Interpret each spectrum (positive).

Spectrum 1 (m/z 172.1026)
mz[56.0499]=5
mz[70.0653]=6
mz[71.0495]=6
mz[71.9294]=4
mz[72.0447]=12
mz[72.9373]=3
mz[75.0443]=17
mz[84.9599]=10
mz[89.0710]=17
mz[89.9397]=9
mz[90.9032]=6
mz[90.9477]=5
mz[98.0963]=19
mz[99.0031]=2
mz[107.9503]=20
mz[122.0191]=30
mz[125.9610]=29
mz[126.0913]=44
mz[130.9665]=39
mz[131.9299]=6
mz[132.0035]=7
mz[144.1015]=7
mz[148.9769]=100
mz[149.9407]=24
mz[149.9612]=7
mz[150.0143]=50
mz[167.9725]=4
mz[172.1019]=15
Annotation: By mass alone: 98.0963 C6H12N+. Retention time: 83 s.

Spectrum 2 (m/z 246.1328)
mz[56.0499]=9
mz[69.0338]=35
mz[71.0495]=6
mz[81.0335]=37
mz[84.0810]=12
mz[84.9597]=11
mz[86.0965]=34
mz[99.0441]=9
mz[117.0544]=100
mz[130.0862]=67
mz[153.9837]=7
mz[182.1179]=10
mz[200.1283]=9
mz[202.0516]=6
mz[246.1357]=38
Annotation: Losses from the precursor: CH2O2 + H2O to 182.1179, C6H10O5 to 84.0810. By mass alone: 130.0862 C6H12NO2+, 117.0544 C5H9O3+, 86.0965 C5H12N+, 81.0335 C5H5O+, 69.0338 C4H5O+. Commonly read as 86.0965 (leucine or isoleucine immonium), though other structures fit. Tentative formulas, best first: C11H20NO5+ (score 0.75, explains 87%). The first would be C11H19NO5 as [M+H]+. Retention time: 123 s.

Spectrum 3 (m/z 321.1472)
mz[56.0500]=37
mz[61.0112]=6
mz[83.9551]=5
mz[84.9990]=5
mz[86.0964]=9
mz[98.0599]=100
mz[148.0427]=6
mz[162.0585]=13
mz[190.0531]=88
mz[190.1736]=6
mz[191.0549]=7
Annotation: By mass alone: 98.0599 C5H8NO+, 86.0964 C5H12N+, 56.0500 C3H6N+. Tentative formulas, best first: C13H25N2O5S+ (score 0.62, explains 74%). The first would be C13H24N2O5S as [M+H]+. Retention time: 126 s.

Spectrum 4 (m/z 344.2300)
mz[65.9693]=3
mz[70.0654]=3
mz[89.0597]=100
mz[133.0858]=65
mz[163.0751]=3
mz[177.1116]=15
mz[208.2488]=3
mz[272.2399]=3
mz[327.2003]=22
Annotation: By mass alone: 133.0858 C6H13O3+, 89.0597 C4H9O2+. Commonly read as 133.0858 (polyethylene glycol unit), 89.0597 (polyethylene glycol unit), though other structures fit. Retention time: 126 s.

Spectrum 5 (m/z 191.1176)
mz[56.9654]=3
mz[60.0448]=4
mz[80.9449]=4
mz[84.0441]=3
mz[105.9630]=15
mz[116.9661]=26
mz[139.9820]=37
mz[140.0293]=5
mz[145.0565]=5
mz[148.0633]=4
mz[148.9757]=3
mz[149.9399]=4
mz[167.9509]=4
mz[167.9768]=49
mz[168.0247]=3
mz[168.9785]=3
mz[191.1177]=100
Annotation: Tentative composition C11H15N2O+. Another ion of the same compound would help confirm this. Some main peaks are unassigned, so the spectrum may be mixed. Retention time: 130 s.

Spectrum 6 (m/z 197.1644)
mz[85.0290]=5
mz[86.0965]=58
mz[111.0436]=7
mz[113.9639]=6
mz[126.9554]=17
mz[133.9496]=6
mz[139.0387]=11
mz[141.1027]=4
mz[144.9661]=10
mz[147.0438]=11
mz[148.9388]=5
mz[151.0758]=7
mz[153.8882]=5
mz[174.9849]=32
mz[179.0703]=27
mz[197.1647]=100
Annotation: Tentative composition C11H21N2O+. Another ion of the same compound would help confirm this. Retention time: 136 s.

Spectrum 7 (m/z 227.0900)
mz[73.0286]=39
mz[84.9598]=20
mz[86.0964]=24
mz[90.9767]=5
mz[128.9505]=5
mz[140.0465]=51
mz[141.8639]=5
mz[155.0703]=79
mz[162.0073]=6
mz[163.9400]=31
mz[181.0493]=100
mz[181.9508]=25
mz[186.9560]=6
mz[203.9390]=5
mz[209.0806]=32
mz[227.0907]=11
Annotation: Losses from the precursor: H2O to 209.0806, C2H6O to 181.0493. By mass alone: 155.0703 C8H11O3+, 73.0286 C3H5O2+. Retention time: 138 s.

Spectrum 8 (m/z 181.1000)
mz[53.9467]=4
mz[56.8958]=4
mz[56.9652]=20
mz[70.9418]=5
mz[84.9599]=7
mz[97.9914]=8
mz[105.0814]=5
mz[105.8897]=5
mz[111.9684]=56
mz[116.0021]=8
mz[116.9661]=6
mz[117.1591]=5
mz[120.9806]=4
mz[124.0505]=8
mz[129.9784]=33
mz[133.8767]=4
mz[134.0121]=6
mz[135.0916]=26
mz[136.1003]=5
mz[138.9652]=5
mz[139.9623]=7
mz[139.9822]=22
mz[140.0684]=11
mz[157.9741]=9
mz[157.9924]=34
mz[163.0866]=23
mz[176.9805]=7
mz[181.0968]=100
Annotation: Unassigned. Retention time: 146 s.

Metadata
Organism: Homo sapiens
Instrument: Q Exactive
Preparation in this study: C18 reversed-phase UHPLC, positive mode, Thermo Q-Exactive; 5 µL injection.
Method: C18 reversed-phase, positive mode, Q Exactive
Time: 10:00
Data set: SEED - - part 1 Jan 2018
